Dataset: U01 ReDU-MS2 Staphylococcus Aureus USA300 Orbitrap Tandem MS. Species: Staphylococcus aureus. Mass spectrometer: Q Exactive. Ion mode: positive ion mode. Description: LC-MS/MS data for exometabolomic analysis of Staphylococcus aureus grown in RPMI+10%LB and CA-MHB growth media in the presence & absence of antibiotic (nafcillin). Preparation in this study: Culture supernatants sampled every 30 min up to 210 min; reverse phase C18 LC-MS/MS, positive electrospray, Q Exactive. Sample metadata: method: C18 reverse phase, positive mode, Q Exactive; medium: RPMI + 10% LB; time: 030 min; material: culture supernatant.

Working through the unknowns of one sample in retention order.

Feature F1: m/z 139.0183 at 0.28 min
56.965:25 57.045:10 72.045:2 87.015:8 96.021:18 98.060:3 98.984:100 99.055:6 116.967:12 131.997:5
Likely inorganic or metal-containing ion. This scan alone may not settle the call.

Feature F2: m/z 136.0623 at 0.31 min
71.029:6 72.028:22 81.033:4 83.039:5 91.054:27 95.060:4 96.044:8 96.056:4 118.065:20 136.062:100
Ion formula probably C5H6N5+.

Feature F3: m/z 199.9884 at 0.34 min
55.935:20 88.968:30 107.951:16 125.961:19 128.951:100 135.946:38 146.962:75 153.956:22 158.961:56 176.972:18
Likely inorganic or metal-containing ion.
